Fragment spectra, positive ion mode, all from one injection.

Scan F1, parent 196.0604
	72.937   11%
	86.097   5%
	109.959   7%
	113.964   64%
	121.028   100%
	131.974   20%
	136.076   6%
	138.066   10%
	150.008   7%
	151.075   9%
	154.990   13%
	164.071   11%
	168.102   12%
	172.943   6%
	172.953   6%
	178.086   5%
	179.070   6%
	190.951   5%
Composition C9H10NO4+; not identified further. Retention time: 0.7 min.

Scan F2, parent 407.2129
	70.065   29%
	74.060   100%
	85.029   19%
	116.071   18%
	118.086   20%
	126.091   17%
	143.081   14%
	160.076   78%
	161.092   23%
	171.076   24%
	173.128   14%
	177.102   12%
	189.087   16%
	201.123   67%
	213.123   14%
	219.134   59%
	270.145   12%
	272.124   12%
Best ion formula, uncertain: C16H31N4O8+. Retention time: 0.5 min.
Peak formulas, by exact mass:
  70.065 = C4H8N+
  74.060 = C3H8NO+
  85.029 = C4H5O2+
  116.071 = C5H10NO2+
  118.086 = C5H12NO2+
  126.091 = C7H12NO+
  143.081 = C6H11N2O2+
  160.076 = C10H10NO+
  161.092 = C6H13N2O3+
  171.076 = C7H11N2O3+
  173.128 = C8H17N2O2+
  177.102 = C10H13N2O+
  189.087 = C7H13N2O4+
  201.123 = C9H17N2O3+
  213.123 = C10H17N2O3+
  219.134 = C9H19N2O4+
  270.145 = C12H20N3O4+
  272.124 = C11H18N3O5+

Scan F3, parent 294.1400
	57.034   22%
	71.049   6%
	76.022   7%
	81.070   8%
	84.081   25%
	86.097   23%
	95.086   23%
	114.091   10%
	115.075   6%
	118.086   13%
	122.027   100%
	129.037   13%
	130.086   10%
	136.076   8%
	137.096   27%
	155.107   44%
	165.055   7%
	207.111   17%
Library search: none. No confident formula. By mass alone: 86.097 C5H12N+, 84.081 C5H10N+, 81.070 C6H9+, 71.049 C4H7O+, 57.034 C3H5O+. Commonly read as 86.097 (leucine or isoleucine immonium), 84.081 (lysine or pipecolate immonium), though other structures fit. Retention time: 0.7 min.

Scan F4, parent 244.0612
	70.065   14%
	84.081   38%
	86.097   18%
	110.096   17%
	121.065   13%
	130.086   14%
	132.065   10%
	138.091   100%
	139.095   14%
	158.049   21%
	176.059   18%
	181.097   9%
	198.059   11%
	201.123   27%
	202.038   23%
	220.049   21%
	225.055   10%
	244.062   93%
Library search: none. No confident formula. Retention time: 0.5 min.

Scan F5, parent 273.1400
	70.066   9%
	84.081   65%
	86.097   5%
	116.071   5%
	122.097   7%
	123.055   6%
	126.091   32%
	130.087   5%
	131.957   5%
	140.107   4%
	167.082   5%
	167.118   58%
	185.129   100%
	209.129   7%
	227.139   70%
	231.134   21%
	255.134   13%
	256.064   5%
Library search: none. No confident formula. By mass alone: 167.118 C9H15N2O+, 130.087 C6H12NO2+, 126.091 C7H12NO+, 123.055 C6H7N2O+, 122.097 C8H12N+, 84.081 C5H10N+, 70.066 C4H8N+. Commonly read as 84.081 (lysine or pipecolate immonium), though other structures fit. Retention time: 0.6 min.

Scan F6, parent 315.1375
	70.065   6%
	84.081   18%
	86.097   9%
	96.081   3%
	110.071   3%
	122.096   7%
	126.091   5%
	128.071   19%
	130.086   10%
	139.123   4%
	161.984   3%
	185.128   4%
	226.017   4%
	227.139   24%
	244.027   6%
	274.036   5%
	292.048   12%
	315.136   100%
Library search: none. Ranked ion formulas (unconfirmed): C14H23N2O4S+ (score 0.17, explains 73%). By mass alone: 139.123 C8H15N2+, 130.086 C6H12NO2+, 128.071 C6H10NO2+, 126.091 C7H12NO+, 122.096 C8H12N+, 110.071 C5H8N3+, 96.081 C6H10N+, 86.097 C5H12N+, 84.081 C5H10N+, 70.065 C4H8N+. Commonly read as 86.097 (leucine or isoleucine immonium), 84.081 (lysine or pipecolate immonium), 70.065 (proline immonium), though other structures fit. Retention time: 0.6 min.

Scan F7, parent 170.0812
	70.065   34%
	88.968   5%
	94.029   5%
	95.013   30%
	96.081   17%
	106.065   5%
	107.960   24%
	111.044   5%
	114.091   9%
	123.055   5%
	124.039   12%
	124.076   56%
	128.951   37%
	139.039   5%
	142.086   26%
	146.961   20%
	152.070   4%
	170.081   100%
Best ion formula, uncertain: C8H12NO3+. Retention time: 0.6 min.
Peak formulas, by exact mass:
  70.065 = C4H8N+
  94.029 = C5H4NO+ (C3H8O2 lost)
  95.013 = C5H3O2+ (C3H9NO lost)
  96.081 = C6H10N+ (C2H2O3 lost)
  106.065 = C7H8N+ (CH2O2 + H2O lost)
  111.044 = C6H7O2+ (C2H5NO lost)
  114.091 = C6H12NO+ (C2O2 lost)
  124.039 = C6H6NO2+ (C2H6O lost)
  124.076 = C7H10NO+ (CH2O2 lost)
  139.039 = C7H7O3+ (CH5N lost)
  142.086 = C7H12NO2+ (CO lost)
  152.070 = C8H10NO2+ (H2O lost)
  170.081 = precursor

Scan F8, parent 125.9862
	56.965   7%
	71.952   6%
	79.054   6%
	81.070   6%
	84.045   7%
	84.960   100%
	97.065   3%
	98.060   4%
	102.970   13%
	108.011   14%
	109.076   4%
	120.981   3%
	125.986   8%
Reads as calcium adduct ion (CaC3H4NO2+). Retention time: 0.6 min.

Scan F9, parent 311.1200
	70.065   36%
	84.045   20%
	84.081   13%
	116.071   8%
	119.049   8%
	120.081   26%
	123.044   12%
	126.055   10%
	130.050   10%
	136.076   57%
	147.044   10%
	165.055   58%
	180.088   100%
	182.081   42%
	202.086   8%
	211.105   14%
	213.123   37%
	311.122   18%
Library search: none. No confident formula. By mass alone: 136.076 C8H10NO+, 130.050 C5H8NO3+, 126.055 C6H8NO2+, 123.044 C7H7O2+, 120.081 C8H10N+, 116.071 C5H10NO2+, 84.081 C5H10N+, 84.045 C4H6NO+, 70.065 C4H8N+. Commonly read as 136.076 (tyrosine immonium), 120.081 (phenylalanine immonium), 84.045 (glutamate or glutamine fragment), though other structures fit. Retention time: 0.5 min.

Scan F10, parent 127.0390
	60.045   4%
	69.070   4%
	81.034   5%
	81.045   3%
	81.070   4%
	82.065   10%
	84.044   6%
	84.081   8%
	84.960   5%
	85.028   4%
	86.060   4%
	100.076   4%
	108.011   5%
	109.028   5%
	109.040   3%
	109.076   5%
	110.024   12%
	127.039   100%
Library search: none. No confident formula. Losses from the precursor: H2O to 109.028, C2H2O to 85.028, CH2O2 to 81.034. By mass alone: 109.028 C6H5O2+, 85.028 C4H5O2+, 81.045 C4H5N2+, 81.034 C5H5O+. Retention time: 0.4 min.

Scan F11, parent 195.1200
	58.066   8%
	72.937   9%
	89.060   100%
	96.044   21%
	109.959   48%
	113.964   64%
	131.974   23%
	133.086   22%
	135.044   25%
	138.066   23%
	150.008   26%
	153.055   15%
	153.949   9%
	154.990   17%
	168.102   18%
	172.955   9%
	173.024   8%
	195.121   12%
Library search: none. No confident formula. Retention time: 0.6 min.

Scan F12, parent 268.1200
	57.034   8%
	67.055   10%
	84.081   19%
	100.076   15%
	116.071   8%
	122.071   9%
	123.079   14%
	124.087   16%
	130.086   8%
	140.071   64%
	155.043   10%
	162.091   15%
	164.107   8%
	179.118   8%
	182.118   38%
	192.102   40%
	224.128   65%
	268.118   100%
Best ion formula, uncertain: C13H18NO5+. Retention time: 0.5 min.
Peak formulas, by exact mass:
  57.034 = C3H5O+
  67.055 = C5H7+
  84.081 = C5H10N+
  100.076 = C5H10NO+
  116.071 = C5H10NO2+
  130.086 = C6H12NO2+
  140.071 = C7H10NO2+
  162.091 = C10H12NO+
  164.107 = C10H14NO+
  182.118 = C10H16NO2+ (C3H2O3 lost)
  192.102 = C11H14NO2+ (C2H4O3 lost)
  224.128 = C12H18NO3+ (CO2 lost)
  268.118 = precursor

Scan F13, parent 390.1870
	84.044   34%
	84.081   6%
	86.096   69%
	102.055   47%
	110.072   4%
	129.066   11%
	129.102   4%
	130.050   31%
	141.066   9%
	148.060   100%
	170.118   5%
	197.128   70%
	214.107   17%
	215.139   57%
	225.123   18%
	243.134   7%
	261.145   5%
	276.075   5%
[M+H]+ of C16H27N3O8; a weak lead is Glu-Leu-Glu, CC(C)CC(NC(=O)C(N)CCC(=O)O)C(=O)NC(CCC(=O)O)C(=O)O or something close to it. Likely class: Polypeptides. Retention time: 0.6 min.
Chance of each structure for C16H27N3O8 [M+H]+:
  Glu-Leu-Glu, CC(C)CC(NC(=O)C(N)CCC(=O)O)C(=O)NC(CCC(=O)O)C(=O)O 0.62
  Glu-Ile-Glu, CCC(C)C(NC(=O)C(N)CCC(=O)O)C(=O)NC(CCC(=O)O)C(=O)O 0.04
  not listed 0.34
Peak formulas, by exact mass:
  84.044 = C4H6NO+
  84.081 = C5H10N+
  86.096 = C5H12N+
  102.055 = C4H8NO2+
  129.066 = C5H9N2O2+
  129.102 = C6H13N2O+
  130.050 = C5H8NO3+
  141.066 = C6H9N2O2+
  148.060 = C5H10NO4+
  170.118 = C9H16NO2+
  197.128 = C10H17N2O2+
  214.107 = C10H16NO4+
  215.139 = C10H19N2O3+
  225.123 = C11H17N2O3+
  243.134 = C11H19N2O4+
  261.145 = C11H21N2O5+

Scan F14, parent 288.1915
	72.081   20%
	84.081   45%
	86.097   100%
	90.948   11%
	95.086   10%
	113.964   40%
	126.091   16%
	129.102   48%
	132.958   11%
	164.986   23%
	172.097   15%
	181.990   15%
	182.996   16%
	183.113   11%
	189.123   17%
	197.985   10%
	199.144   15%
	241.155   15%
Best ion formula, uncertain: C13H26N3O4+. Retention time: 0.7 min.
Peak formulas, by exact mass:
  72.081 = C4H10N+
  84.081 = C5H10N+
  86.097 = C5H12N+
  95.086 = C7H11+
  126.091 = C7H12NO+
  129.102 = C6H13N2O+
  172.097 = C8H14NO3+
  183.113 = C9H15N2O2+
  189.123 = C8H17N2O3+ (C5H9NO lost)
  199.144 = C10H19N2O2+ (C3H7NO2 lost)
  241.155 = C12H21N2O3+ (CH5NO lost)

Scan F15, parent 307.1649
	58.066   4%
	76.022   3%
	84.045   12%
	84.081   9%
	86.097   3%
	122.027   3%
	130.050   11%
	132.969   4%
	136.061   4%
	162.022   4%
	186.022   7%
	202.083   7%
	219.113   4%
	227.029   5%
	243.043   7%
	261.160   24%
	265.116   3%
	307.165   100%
Ion C16H23N2O4+, likely [M+H]+ of C16H22N2O4; structure open. Retention time: 0.7 min.
Peak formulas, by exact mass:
  58.066 = C3H8N+
  84.045 = C4H6NO+
  84.081 = C5H10N+
  86.097 = C5H12N+
  130.050 = C5H8NO3+
  136.061 = C4H10NO4+
  219.113 = C12H15N2O2+ (C4H8O2 lost)
  261.160 = C15H21N2O2+ (CH2O2 lost)
  307.165 = precursor

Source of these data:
Organism: Mus musculus
MS platform: Q Exactive
Material: serum
Method: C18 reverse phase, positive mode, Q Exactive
Extract: methanol-water (4:1)
Treatment: sleep deprivation
Strain: C57BL/6N
Study: ONR Primary - plasma
